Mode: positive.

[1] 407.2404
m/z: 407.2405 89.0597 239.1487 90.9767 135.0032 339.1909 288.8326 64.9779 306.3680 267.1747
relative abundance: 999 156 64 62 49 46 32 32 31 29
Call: Best ion formula, uncertain: C21H36NaO6+. Another ion of the same compound would help confirm this. RT 5.9 min.

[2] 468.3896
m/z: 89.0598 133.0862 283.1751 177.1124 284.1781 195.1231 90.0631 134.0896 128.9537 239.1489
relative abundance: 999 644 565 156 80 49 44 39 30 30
ann: - - [C12H27O7+ (loss of C12H27N)] - - [C8H19O5+] - - - -
Call: Ion C24H54NO7+, likely [M+NH4]+ of C24H50O7; structure open. Class: Organooxygen compounds. Estimated probability 0.88. RT 5.9 min.
Possible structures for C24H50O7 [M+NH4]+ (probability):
- Hexaethylene glycol monododecyl ether, CCCCCCCCCCCCOCCOCCOCCOCCOCCOCCO, p=0.15
- CCCCCCCCCCC(C)OCCOCCOCCOCCOCCOCCO (in silico), p=0.05
- CCCCCCCC(CCCC)OCCOCCOCCOCCOCCOCCO, p=0.04
- something else, p=0.76

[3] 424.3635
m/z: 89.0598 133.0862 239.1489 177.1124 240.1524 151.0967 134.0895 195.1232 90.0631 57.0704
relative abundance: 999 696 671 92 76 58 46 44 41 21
ann: - - [C10H23O6+ (loss of C12H27N)] - - [C6H15O4+] - [C8H19O5+] - -
Call: Likely Laureth-5, CCCCCCCCCCCCOCCOCCOCCOCCOCCO or a close isomer (C22H46O6, [M+NH4]+). Class: Organooxygen compounds. Estimated probability 0.78. RT 5.9 min.
Possible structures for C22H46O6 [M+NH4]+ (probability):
- Laureth-5, CCCCCCCCCCCCOCCOCCOCCOCCOCCO, p=0.49
- CCCCCCCCCCC(C)OCCOCCOCCOCCOCCO, p=0.17
- CCCCCCCCCC(CC)OCCOCCOCCOCCOCCO, p=0.09
- CCCCCCCC(CCCC)OCCOCCOCCOCCOCCO, p=0.04
- something else, p=0.21

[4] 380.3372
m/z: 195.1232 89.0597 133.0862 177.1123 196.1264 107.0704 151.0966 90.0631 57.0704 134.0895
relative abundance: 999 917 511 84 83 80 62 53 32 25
ann: [C8H19O5+ (loss of C12H27N)] - - - - [C4H11O3+] [C6H15O4+] - - -
Call: Tentatively 3,6,9,12-Tetraoxatetracosan-1-ol, CCCCCCCCCCCCOCCOCCOCCOCCO or a related isomer (C20H42O5, [M+NH4]+). Class: Organooxygen compounds. Estimated probability 0.69. RT 5.9 min.
Possible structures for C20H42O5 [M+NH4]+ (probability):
- 3,6,9,12-Tetraoxatetracosan-1-ol, CCCCCCCCCCCCOCCOCCOCCOCCO, p=0.69
- 2-[2-[2-(2-dodecan-2-yloxyethoxy)ethoxy]ethoxy]ethanol, CCCCCCCCCCC(C)OCCOCCOCCOCCO, p=0.09
- 2-[2-[2-(2-dodecan-3-yloxyethoxy)ethoxy]ethoxy]ethanol, CCCCCCCCCC(CC)OCCOCCOCCOCCO, p=0.06
- something else, p=0.16

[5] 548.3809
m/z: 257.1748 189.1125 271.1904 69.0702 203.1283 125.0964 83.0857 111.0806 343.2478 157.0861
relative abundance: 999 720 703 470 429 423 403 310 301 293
ann: [C14H25O4+] [C9H17O4+] [C15H27O4+] [C5H9+] [C10H19O4+] [C8H13O+] [C6H11+] [C7H11O+] [C19H35O5+] [C8H13O3+]
Call: Ion C28H54NO9+, likely [M+NH4]+ of C28H50O9; structure open. Estimated probability 0.87. RT 5.9 min.

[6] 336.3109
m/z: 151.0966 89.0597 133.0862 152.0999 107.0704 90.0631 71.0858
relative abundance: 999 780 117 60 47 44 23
ann: [C6H15O4+ (loss of C12H27N)] - - - [C4H11O3+] - -
Call: Likely Triethylene Glycol Monododecyl Ether, CCCCCCCCCCCCOCCOCCOCCO or a close isomer (C18H38O4, [M+NH4]+). Class: Organooxygen compounds. Estimated probability 0.78. RT 5.9 min.
Possible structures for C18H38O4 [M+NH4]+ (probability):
- Triethylene Glycol Monododecyl Ether, CCCCCCCCCCCCOCCOCCOCCO, p=0.78
- 2-[2-(2-dodecan-2-yloxyethoxy)ethoxy]ethanol, CCCCCCCCCCC(C)OCCOCCOCCO, p=0.05
- 2-[2-(2-dodecan-3-yloxyethoxy)ethoxy]ethanol, CCCCCCCCCC(CC)OCCOCCOCCO, p=0.04
- something else, p=0.13

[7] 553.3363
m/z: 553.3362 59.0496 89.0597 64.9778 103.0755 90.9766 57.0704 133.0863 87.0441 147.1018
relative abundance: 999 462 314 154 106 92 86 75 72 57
ann: [C28H50NaO9+ (precursor)] [C3H7O+] [C4H9O2+] - [C5H11O2+] - [C4H9+] [C6H13O3+] [C4H7O2+] [C7H15O3+]
Call: Ion C28H50NaO9+, likely [M+Na]+ of C28H50O9; structure open. Another ion of the same compound would help confirm this. Estimated probability 0.74. RT 5.9 min.

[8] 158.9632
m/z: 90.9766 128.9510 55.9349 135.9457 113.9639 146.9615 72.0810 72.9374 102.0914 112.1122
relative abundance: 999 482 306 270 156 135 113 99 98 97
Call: Reads as inorganic or metal-containing ion. Estimated probability 0.80. RT 6.0 min.

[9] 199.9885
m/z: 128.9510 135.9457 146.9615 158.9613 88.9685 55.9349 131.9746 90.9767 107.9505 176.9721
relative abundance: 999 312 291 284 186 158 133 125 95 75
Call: Reads as inorganic or metal-containing ion. Estimated probability 0.80. RT 6.0 min.

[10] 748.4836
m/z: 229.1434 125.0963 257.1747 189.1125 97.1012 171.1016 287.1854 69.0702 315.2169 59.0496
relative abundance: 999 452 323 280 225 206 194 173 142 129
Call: Formula candidates: C38H70NO13+ 0.64. Under C38H70NO13+: fragment formulas: 315.2169 C17H31O5+, 287.1854 C15H27O5+, 257.1747 C14H25O4+, 229.1434 C12H21O4+, 189.1125 C9H17O4+, 171.1016 C9H15O3+, 125.0963 C8H13O+, 97.1012 C7H13+, 69.0702 C5H9+, 59.0496 C3H7O+. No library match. RT 6.0 min.

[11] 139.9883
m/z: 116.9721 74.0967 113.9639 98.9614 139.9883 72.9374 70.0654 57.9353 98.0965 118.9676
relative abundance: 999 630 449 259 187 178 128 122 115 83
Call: Reads as inorganic or metal-containing ion. Estimated probability 0.80. RT 6.0 min.

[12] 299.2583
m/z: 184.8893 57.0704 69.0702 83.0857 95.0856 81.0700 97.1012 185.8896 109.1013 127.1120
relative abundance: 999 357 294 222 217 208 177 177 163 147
ann: - [C4H9+] [C5H9+] [C6H11+] [C7H11+] [C6H9+] [C7H13+] - [C8H13+ (loss of C10H22O3)] [C8H15O+ (loss of C10H20O2)]
Call: The ion is C18H35O3+. Estimated probability 1.00. RT 6.0 min.

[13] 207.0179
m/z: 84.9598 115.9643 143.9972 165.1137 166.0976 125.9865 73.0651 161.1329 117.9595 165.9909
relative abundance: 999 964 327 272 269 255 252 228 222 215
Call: Reads as inorganic or metal-containing ion. Estimated probability 0.80. RT 6.0 min.

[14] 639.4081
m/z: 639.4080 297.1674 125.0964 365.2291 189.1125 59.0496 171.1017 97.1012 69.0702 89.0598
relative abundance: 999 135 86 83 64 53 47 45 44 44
ann: [C33H60NaO10+ (precursor)] [C14H26NaO5+] [C8H13O+] - [C9H17O4+] [C3H7O+] [C9H15O3+] [C7H13+] [C5H9+] [C4H9O2+]
Call: Ion C33H60NaO10+, likely [M+Na]+ of C33H60O10; structure open. Another ion of the same compound would help confirm this. Estimated probability 0.87. RT 6.0 min.

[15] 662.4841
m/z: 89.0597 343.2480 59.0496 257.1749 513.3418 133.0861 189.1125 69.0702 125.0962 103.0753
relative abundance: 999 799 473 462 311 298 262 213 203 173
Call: Formula candidates: C35H68NO10+ 0.79. Under C35H68NO10+: peaks explained: 343.2480 C19H35O5+, 257.1749 C14H25O4+, 189.1125 C9H17O4+, 125.0962 C8H13O+, 103.0753 C5H11O2+, 69.0702 C5H9+, 59.0496 C3H7O+. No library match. RT 6.1 min.

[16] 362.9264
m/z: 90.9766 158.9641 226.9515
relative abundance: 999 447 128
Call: Probably not a sample metabolite as such: salt cluster ion, C5H5O10Na6+. Estimated probability 0.94. RT 6.1 min.

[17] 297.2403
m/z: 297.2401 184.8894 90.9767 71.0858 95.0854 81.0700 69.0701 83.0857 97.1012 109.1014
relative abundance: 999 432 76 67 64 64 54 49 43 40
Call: The ion is C16H34NaO3+. Another ion of the same compound would help confirm this. RT 6.1 min.

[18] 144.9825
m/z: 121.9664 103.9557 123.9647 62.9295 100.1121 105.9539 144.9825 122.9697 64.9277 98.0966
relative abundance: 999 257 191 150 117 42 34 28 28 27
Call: Reads as inorganic or metal-containing ion. Estimated probability 0.80. RT 6.1 min.

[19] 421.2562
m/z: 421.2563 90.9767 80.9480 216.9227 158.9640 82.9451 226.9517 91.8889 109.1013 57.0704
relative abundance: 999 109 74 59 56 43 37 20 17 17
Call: The ion is C22H38NaO6+. Another ion of the same compound would help confirm this. RT 6.2 min.

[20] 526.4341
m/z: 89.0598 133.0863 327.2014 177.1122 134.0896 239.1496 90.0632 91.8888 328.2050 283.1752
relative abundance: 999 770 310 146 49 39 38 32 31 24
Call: Low-mass fragments fit 133.0863 C6H13O3+, 89.0598 C4H9O2+. No formula scored well. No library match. RT 6.2 min.

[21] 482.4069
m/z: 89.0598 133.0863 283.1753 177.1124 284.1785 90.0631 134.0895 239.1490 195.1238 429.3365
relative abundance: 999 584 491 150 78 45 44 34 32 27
ann: - - [C12H27O7+ (loss of C13H29N)] - - - - - - -
Call: Ion C25H56NO7+, likely [M+NH4]+ of C25H52O7; structure open. Class: Organooxygen compounds. Estimated probability 0.88. RT 6.2 min.
Possible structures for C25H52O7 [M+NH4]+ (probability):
- CCCCCCCCCCCCCOCCOCCOCCOCCOCCOCCO, p=0.27
- CCCCCCCCCCCC(C)OCCOCCOCCOCCOCCOCCO (in silico), p=0.08
- something else, p=0.65

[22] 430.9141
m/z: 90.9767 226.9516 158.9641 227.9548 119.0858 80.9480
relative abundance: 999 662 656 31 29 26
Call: Probably not a sample metabolite as such: salt cluster ion, C6H6O12Na7+. Estimated probability 0.84. RT 6.2 min.

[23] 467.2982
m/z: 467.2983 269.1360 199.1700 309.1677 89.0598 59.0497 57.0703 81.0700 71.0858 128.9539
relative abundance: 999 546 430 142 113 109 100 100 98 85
ann: [C24H44NaO7+ (precursor)] [C12H22NaO5+ (loss of C12H22O2)] [C12H23O2+] [C15H26NaO5+ (loss of C9H18O2)] - [C3H7O+] [C4H9+] [C6H9+] [C5H11+] -
Call: Best ion formula, uncertain: C24H44NaO7+. Estimated probability 0.57. RT 6.2 min.

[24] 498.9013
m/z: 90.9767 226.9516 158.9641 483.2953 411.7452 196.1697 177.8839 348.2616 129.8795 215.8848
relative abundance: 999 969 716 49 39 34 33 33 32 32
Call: Probably not a sample metabolite as such: salt cluster ion, C7H3O10F6Na6+. Estimated probability 0.96. RT 6.2 min.

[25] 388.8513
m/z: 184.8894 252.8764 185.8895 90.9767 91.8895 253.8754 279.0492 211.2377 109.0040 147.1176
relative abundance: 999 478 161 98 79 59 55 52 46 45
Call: Reads as inorganic or metal-containing ion. Estimated probability 0.80. RT 6.2 min.

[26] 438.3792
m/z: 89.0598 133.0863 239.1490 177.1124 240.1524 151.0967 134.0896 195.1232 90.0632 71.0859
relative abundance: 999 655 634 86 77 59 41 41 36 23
ann: - - [C10H23O6+ (loss of C13H29N)] - - [C6H15O4+] - [C8H19O5+] - -
Call: Ion C23H52NO6+, likely [M+NH4]+ of C23H48O6; structure open. Class: Organooxygen compounds. Estimated probability 0.89. RT 6.2 min.
Possible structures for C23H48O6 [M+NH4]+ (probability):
- 2-[2-[2-[2-(2-tridecoxyethoxy)ethoxy]ethoxy]ethoxy]ethanol, CCCCCCCCCCCCCOCCOCCOCCOCCOCCO, p=0.20
- CCCCCCCCCCCC(C)OCCOCCOCCOCCOCCO (in silico), p=0.11
- something else, p=0.69

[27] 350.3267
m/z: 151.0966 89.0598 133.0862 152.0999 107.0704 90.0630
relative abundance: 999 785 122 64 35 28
ann: [C6H15O4+ (loss of C13H29N)] - - - - -
Call: Tentatively 2-[2-(2-tridecoxyethoxy)ethoxy]ethanol, CCCCCCCCCCCCCOCCOCCOCCO or a related isomer (C19H40O4, [M+NH4]+). Class: Organooxygen compounds. Estimated probability 0.50. RT 6.3 min.
Possible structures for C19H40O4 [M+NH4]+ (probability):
- 2-[2-(2-tridecoxyethoxy)ethoxy]ethanol, CCCCCCCCCCCCCOCCOCCOCCO, p=0.50
- 2-[2-(2-tridecan-2-yloxyethoxy)ethoxy]ethanol, CCCCCCCCCCCC(C)OCCOCCOCCO, p=0.09
- something else, p=0.41

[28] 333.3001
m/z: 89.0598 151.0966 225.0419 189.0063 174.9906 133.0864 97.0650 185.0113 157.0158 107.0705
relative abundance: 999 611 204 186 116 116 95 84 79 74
ann: - [C6H15O4+ (loss of C13H26)] - - - - [C6H9O+] - - [C4H11O3+]
Call: Tentatively 2-[2-(2-tridecoxyethoxy)ethoxy]ethanol, CCCCCCCCCCCCCOCCOCCOCCO or a related isomer (C19H40O4, [M+H]+). Class: Organooxygen compounds. Estimated probability 0.62. RT 6.3 min.
Possible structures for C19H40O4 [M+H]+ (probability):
- 2-[2-(2-tridecoxyethoxy)ethoxy]ethanol, CCCCCCCCCCCCCOCCOCCOCCO, p=0.62
- something else, p=0.38

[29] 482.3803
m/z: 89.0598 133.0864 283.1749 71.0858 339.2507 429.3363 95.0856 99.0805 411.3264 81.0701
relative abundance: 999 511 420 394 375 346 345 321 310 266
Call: Low-mass fragments fit 133.0864 C6H13O3+, 99.0805 C6H11O+, 95.0856 C7H11+, 89.0598 C4H9O2+, 81.0701 C6H9+, 71.0858 C5H11+. No formula scored well. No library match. RT 6.3 min.

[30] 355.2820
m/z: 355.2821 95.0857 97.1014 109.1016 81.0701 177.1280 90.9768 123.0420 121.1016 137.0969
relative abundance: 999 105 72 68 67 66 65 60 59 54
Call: Best ion formula, uncertain: C19H40NaO4+. Another ion of the same compound would help confirm this. RT 6.3 min.

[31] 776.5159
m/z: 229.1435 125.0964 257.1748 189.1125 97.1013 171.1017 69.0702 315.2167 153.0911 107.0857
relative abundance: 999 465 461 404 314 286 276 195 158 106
ann: [C12H21O4+] [C8H13O+] [C14H25O4+] [C9H17O4+] [C7H13+] [C9H15O3+] [C5H9+] [C17H31O5+] [C9H13O2+] [C8H11+]
Call: Ion C40H74NO13+, likely [M+NH4]+ of C40H70O13; structure open. Estimated probability 0.80. RT 6.3 min.

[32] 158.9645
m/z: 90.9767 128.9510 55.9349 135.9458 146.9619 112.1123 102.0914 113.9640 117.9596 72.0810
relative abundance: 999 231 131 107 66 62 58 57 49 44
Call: Reads as inorganic or metal-containing ion. Estimated probability 0.80. RT 6.3 min.

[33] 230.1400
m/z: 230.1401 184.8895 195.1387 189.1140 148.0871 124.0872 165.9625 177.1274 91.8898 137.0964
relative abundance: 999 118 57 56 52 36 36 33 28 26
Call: Best ion formula, uncertain: C12H16N5+. A better scan would help confirm this. RT 6.3 min.

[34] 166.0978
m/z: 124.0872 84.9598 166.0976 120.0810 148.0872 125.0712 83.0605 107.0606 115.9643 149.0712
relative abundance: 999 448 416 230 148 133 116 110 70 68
ann: [C6H10N3+ (loss of C2H2O)] - [C8H12N3O+ (precursor)] - [C8H10N3+ (loss of H2O)] [C6H9N2O+ (loss of C2H3N)] [C4H7N2+ (loss of C4H5NO)] [C6H7N2+ (loss of C2H5NO)] - [C8H9N2O+ (loss of NH3)]
Call: Ion C8H12N3O+, likely [M+H]+ of C8H11N3O; structure open. Estimated probability 0.85. RT 6.3 min.
Possible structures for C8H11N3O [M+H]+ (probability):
- N-(2,4-diaminophenyl)acetamide, CC(=O)Nc1ccc(N)cc1N, p=0.08
- CC(=O)Nc1cnc(C)nc1C (in silico), p=0.05
- N-(2,5-dimethylpyrimidin-4-yl)acetamide, CC(=O)Nc1nc(C)ncc1C (in silico), p=0.03
- something else, p=0.84

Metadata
Source: Homo sapiens
Acquired on: Q Exactive
Study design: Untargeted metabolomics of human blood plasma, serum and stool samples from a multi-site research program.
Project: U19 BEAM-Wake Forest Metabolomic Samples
Tags: Serum, Plasma, Fecal
